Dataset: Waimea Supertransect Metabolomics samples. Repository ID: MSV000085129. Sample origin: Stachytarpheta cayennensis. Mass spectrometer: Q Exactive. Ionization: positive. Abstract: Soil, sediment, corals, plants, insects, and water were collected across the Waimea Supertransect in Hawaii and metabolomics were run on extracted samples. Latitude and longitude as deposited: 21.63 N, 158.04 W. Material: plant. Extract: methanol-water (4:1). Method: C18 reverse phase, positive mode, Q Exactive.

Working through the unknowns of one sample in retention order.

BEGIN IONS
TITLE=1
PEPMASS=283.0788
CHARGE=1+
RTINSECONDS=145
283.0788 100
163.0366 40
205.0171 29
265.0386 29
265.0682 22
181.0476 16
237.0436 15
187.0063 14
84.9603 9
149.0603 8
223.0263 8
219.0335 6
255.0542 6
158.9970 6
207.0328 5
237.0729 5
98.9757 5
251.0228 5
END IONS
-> The ion is C11H16NaO7+. This scan alone may not settle the call.

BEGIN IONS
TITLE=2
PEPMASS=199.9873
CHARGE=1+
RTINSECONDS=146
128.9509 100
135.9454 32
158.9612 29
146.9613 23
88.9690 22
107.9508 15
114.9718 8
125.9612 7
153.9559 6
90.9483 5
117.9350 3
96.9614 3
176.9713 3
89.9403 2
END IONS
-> Reads as inorganic or metal-containing ion. Estimated probability 0.80.

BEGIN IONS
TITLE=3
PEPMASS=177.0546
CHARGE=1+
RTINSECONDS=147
149.0597 100 C9H9O2+
128.9509 71
177.0546 47 C10H9O3+ (precursor)
93.0704 41 C7H9+
135.9454 31
121.0650 29 C8H9O+
146.9613 18
88.9689 15
91.0547 13 C7H7+
107.9507 13
158.9613 9
153.9557 8
131.0493 7 C9H7O+
95.0496 7 C6H7O+
125.9610 6
105.0703 6 C8H9+
90.9482 5
114.9717 5
159.0441 4 C10H7O2+
103.0546 4
89.9402 3
117.9350 3
END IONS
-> Ion formula probably C10H9O3+. Estimated probability 0.72.

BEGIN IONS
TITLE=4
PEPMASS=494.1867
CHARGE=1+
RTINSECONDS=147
85.0289 100 C4H5O2+
129.0547 50 C6H9O3+
169.0495 19 C8H9O4+
83.0497 14 C5H7O+
151.0389 10 C8H7O3+
111.0443 9 C6H7O2+
147.0651 9 C6H11O4+
97.0289 4 C5H5O2+
125.0599 4 C7H9O2+
75.0447 4
127.0391 4
164.0918 3
END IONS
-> [M+NH4]+ of C20H28O13; a weak lead is COc1cc(C(=O)O)ccc1OC1OC(CO)C(O)C(O)C1OC1OC(C)C(O)C(O)C1O or something close to it. Class: Tannins. Estimated probability 0.53.

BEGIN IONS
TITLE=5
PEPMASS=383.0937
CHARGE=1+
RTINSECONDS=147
383.0945 100 C15H20NaO10+ (precursor)
185.0420 19 C6H10NaO5+
221.0425 16 C9H10NaO5+
178.9871 5
88.1114 5
152.9431 4
79.0433 4
END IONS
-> [M+Na]+ of C15H20O10; probably COc1cc(C(=O)OC2OC(CO)C(O)C(O)C2O)cc(O)c1OC or a near isomer. This scan alone may not settle the call. Estimated probability 0.76.
Structure candidates for C15H20O10 [M+Na]+, most likely first: Benzoic acid + 1O, 2MeO, O-Hex, COc1cc(C(=O)OC2OC(CO)C(O)C(O)C2O)cc(OC)c1O: 0.07; Glucosyringic acid, COc1cc(C(=O)O)cc(OC)c1OC1OC(CO)C(O)C(O)C1O: 0.06; COc1cc(C(=O)OC2OC(CO)C(O)C(O)C2O)cc(O)c1OC: 0.05; not listed: 0.82

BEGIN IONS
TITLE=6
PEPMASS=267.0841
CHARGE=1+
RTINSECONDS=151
217.0471 100
249.0733 92 C11H14NaO5+
267.0836 80 C11H16NaO6+ (precursor)
231.0630 67
199.0364 29
235.0576 23 C10H12NaO5+
221.0787 21 C10H14NaO4+
220.9060 18
203.0685 16 C10H12NaO3+
202.8960 9
189.0527 7 C9H10NaO3+
192.9112 6
175.1116 4
249.1121 4
207.0269 4
225.9142 4
189.1282 4
174.9001 4
231.0996 3
121.1015 3
85.0289 3
172.9194 3
END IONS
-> Ion formula probably C11H16NaO6+. This scan alone may not settle the call. Estimated probability 0.75.

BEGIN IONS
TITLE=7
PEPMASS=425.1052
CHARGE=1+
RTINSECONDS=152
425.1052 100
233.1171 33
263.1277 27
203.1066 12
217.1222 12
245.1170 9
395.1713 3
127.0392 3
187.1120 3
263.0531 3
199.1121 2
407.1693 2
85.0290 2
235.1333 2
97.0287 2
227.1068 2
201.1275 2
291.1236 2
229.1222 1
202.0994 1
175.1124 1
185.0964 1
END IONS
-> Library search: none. Ranked ion formulas (unconfirmed): C23H21O6S+, score 0.61; C17H22NaO11+, score 0.38. Under C23H21O6S+: peaks explained: 263.0531 C17H11OS+, 245.1170 C15H17O3+, 229.1222 C15H17O2+, 227.1068 C15H15O2+, 203.1066 C13H15O2+, 199.1121 C14H15O+, 187.1120 C13H15O+, 127.0392 C6H7O3+, 97.0287 C5H5O2+, 85.0290 C4H5O2+.

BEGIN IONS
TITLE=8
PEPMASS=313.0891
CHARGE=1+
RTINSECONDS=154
235.0576 100 C10H12NaO5+
313.0896 60 C12H18NaO8+ (precursor)
281.0628 24 C11H14NaO7+
207.0627 13 C9H12NaO4+
295.0784 9 C12H16NaO7+
263.0521 8
248.9008 8
175.0370 4
84.9604 3
143.0018 3
192.9107 3
266.9124 3
248.9922 2
220.9060 2
151.0384 2
161.0125 2
END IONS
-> Ion formula probably C12H18NaO8+. Another ion of the same compound would help confirm this. Estimated probability 0.81.

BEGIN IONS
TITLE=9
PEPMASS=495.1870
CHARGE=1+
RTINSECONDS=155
247.1329 100 C15H19O3+
217.1217 31 C14H17O2+
127.0396 28 C6H7O3+
85.0290 26 C4H5O2+
229.1209 25
109.0289 20 C6H5O2+
201.1282 18 C14H17O+
81.0341 12 C5H5O+
252.9889 7
97.0290 6 C5H5O2+
296.7717 6
355.1603 6
308.3790 6
240.7449 5
END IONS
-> Ion C24H31O11+, likely [M+H]+ of C24H30O11; structure open. Estimated probability 0.86.

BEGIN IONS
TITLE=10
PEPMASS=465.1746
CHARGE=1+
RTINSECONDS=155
465.1726 100 C21H30NaO10+ (precursor)
285.1096 25 C15H18NaO4+
303.1211 11 C15H20NaO5+
255.0990 9 C14H16NaO3+
158.0603 9
151.0391 8 C8H7O3+
247.9863 3
122.8342 3
97.8994 3
103.0398 3 C4H7O3+
END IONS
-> Ion C21H30NaO10+, likely [M+Na]+ of C21H30O10; structure open. Estimated probability 0.86.

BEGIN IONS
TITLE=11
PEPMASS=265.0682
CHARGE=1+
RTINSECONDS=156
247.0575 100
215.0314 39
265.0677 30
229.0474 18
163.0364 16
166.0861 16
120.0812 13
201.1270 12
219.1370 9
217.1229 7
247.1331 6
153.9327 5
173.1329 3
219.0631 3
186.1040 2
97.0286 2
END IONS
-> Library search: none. Ranked ion formulas (unconfirmed): C11H14NaO6+, score 0.73. Top candidate: [M+Na]+ of C11H14O6. Under C11H14NaO6+: fragments: 247.0575 C11H12NaO5+, 163.0364 C7H8NaO3+. Losses from the precursor: H2O to 247.0575, 2 H2O to 229.0474.

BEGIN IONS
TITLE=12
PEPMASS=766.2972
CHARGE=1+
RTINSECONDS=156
115.0392 100 C5H7O3+
97.0289 89 C5H5O2+
111.0443 65 C6H7O2+
175.0601 62 C7H11O5+
85.0290 41 C4H5O2+
83.0498 38 C5H7O+
225.0755 37 C11H13O5+
157.0496 21 C7H9O4+
239.0911 21 C12H15O5+
129.0547 21 C6H9O3+
207.0645 18
243.0861 16 C11H15O6+
279.1072 11 C11H19O8+
171.0658 9 C8H11O4+
261.0972 8 C11H17O7+
153.0547 8 C8H9O3+
87.0446 7 C4H7O2+
99.0446 6 C5H7O2+
95.0496 6 C6H7O+
139.0392 6 C7H7O3+
293.1239 6 C12H21O8+
229.0711 5 C10H13O6+
END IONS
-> Ion C29H52NO22+, likely [M+NH4]+ of C29H48O22; structure open. Estimated probability 0.73.

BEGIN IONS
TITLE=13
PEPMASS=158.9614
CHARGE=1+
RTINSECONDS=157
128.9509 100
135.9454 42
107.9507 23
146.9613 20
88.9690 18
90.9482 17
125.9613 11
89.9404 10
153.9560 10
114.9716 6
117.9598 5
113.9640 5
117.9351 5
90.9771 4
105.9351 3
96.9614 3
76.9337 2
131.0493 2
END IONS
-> Reads as inorganic or metal-containing ion. Estimated probability 0.80.

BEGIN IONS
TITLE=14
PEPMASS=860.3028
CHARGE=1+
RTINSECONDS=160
195.0652 100 C10H11O4+
339.1059 20
177.0558 13 C10H9O3+
237.0766 11 C12H13O5+
303.0863 7 C16H15O6+
626.7544 5
645.3470 4
716.6085 4
127.0400 4 C6H7O3+
744.6049 4
758.5692 4
306.3698 4
108.0371 4
END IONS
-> Ion formula probably C34H54NO24+. Class: Organooxygen compounds. Estimated probability 0.64.
Structure candidates for C34H50O24 [M+NH4]+, most likely first: C=CC1C2=CCOC(=O)C2=COC1OC1OC(COC2OC(COC3OC(COC4OC(CO)C(O)C(O)C4O)C(O)C(O)C3O)C(O)C(O)C2O)C(O)C(O)C1O: 0.18; not listed: 0.82

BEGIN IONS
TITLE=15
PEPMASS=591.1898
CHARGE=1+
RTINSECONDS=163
591.1895 100 C23H36NaO16+ (precursor)
365.1074 11 C14H21O11+
347.0975 10 C14H19O10+
317.1225 5
168.0591 4
END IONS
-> Ion formula probably C23H36NaO16+. Estimated probability 0.68.
Structure candidates for C23H36O16 [M+Na]+, most likely first: COC(=O)C1=COC(OC2OC(COC3OC(CO)C(O)C(O)C3O)C(O)C(O)C2O)C2C(C)OC(O)CC12: 0.30; COC(=O)C1=COC(OC2OC(COC3OC(CO)C(O)C(O)C3O)C(O)C(O)C2O)C2C(C)(O)CCC12O: 0.05; COC(=O)C1=COC(OC2OC(COC3OC(CO)C(O)C(O)C3O)C(O)C(O)C2O)C2C(C)C(O)CC12O: 0.03; not listed: 0.62

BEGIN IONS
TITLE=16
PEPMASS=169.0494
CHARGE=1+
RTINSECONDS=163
141.0545 100 C7H9O3+
169.0494 69 C8H9O4+ (precursor)
126.0312 15 C6H6O3+•
111.0079 7 C5H3O3+
END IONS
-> [M+H]+ of C8H8O4; a weak lead is 2,6-Dimethoxyquinone, COC1=CC(=O)C=C(OC)C1=O or something close to it. Estimated probability 0.61.
Structure candidates for C8H8O4 [M+H]+, most likely first: 2,6-Dimethoxyquinone, COC1=CC(=O)C=C(OC)C1=O: 0.48; 3-methoxy-6-methylcyclohex-5-ene-1,2,4-trione, COC1C(=O)C=C(C)C(=O)C1=O: 0.05; not listed: 0.47

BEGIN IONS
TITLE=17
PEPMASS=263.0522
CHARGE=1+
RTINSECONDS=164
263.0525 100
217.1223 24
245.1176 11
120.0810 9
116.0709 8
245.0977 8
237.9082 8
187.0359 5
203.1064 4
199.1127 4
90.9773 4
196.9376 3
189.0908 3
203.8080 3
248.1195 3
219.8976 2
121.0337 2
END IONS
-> Reads as inorganic or metal-containing ion. This scan alone may not settle the call. Estimated probability 0.78.

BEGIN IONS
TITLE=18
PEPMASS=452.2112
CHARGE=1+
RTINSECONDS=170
209.0807 100 C11H13O4+
177.0545 19 C10H9O3+
195.0651 15 C10H11O4+
149.0597 6 C9H9O2+
227.0910 3
END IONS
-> [M+NH4]+ of C19H30O11; a weak lead is 7-O-Ethylmorroniside, CCOC1CC2C(C(=O)OC)=COC(OC3OC(CO)C(O)C(O)C3O)C2C(C)O1 or something close to it. Class: Prenol lipids. Estimated probability 0.51.
Structure candidates for C19H30O11 [M+NH4]+, most likely first: 7-O-Ethylmorroniside, CCOC1CC2C(C(=O)OC)=COC(OC3OC(CO)C(O)C(O)C3O)C2C(C)O1: 0.36; Secologanin dimethyl acetal, C=CC1C(OC2OC(CO)C(O)C(O)C2O)OC=C(C(=O)OC)C1CC(OC)OC: 0.04; CCOC1CC(C)(O)C2C(OC3OC(CO)C(O)C(O)C3O)OC=C(C(=O)OC)C12 (in silico): 0.04; CCOC1(C)CC(O)C2C(C(=O)OC)=COC(OC3OC(CO)C(O)C(O)C3O)C21 (in silico): 0.03; not listed: 0.53

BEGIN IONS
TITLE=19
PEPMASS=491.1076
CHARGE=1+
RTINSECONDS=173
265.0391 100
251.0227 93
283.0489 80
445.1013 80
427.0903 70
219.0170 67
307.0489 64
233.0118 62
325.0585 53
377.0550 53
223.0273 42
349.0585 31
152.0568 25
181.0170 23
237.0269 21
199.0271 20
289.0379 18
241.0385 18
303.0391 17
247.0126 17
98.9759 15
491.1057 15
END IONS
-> Reads as metal adduct ion. Estimated probability 0.52.

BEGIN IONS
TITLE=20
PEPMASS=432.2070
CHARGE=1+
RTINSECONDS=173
177.0393 100 C6H9O6+
115.0392 95 C5H7O3+
97.0288 85 C5H5O2+
273.0602 83
85.0289 78 C4H5O2+
133.0496 64 C5H9O4+
159.0287 51 C6H7O5+
141.0182 50 C6H5O4+
87.0446 45 C4H7O2+
361.1488 24 C16H25O9+
131.0340 18 C5H7O4+
291.0708 18
150.0760 12 C5H12NO4+
255.0497 12
103.0394 11 C4H7O3+
227.0549 8 C10H11O6+
113.0237 7 C5H5O3+
247.1171 6
245.0654 5
117.0550 5 C5H9O3+
161.0441 5 C6H9O5+
229.1070 5 C11H17O5+
END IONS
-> Ion C16H34NO12+, likely [M+NH4]+ of C16H30O12; structure open. Estimated probability 0.74.

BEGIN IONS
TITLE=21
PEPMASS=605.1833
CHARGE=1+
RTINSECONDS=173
605.1837 100 C27H34NaO14+ (precursor)
361.0890 21 C16H18NaO8+
217.0470 20 C10H10NaO4+
173.0569 3 C9H10NaO2+
205.0470 2 C9H10NaO4+
259.0582 2 C12H12NaO5+
345.0943 2 C16H18NaO7+
172.0499 2
289.0681 2 C13H14NaO6+
513.1366 1 C24H26NaO11+
485.1429 1
273.0740 1
315.0849 1
169.0473 1
230.0547 1
END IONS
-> Ion C27H34NaO14+, likely [M+Na]+ of C27H34O14; structure open. Estimated probability 0.72.

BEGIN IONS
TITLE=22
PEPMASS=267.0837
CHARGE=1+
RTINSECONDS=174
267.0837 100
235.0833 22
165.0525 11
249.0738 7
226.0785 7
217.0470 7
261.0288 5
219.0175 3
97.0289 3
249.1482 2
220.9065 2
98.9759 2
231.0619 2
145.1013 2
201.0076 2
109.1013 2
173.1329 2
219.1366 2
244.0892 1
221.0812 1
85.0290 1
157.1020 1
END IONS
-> Ion C11H16NaO6+, likely [M+Na]+ of C11H16O6; structure open.
